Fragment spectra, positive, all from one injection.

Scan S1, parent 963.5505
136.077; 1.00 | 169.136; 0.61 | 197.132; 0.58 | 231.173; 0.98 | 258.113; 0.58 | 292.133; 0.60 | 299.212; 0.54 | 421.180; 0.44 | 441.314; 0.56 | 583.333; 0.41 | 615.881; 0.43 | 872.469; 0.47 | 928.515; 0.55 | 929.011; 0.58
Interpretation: Precursor loses H2O + NH3 to 928.515. No confident formula. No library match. RT = 315 s

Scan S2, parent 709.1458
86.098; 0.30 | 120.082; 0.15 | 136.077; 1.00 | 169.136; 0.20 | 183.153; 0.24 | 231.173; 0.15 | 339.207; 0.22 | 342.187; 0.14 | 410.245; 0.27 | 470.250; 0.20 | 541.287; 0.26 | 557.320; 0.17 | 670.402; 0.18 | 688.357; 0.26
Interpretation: Small ions: 120.082 C8H10N+. Possible markers: 120.082 (phenylalanine immonium). No confident formula. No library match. RT = 330 s

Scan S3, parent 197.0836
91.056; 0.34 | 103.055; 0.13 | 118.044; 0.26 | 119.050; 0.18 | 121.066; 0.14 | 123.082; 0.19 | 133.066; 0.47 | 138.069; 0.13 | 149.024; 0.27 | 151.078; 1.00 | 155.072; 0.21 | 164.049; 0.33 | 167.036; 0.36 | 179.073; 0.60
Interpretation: Precursor loses H2O to 179.073, CH2O2 to 151.078. Small ions: 103.055 C8H7+. No confident formula. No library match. RT = 335 s

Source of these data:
Source given for the study: food metagenome
Instrument: maXis
Preparation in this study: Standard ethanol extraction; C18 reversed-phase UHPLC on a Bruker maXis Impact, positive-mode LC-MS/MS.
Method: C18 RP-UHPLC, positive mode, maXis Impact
Material: Philadelphia cream cheese
Extract: ethanol
Dataset: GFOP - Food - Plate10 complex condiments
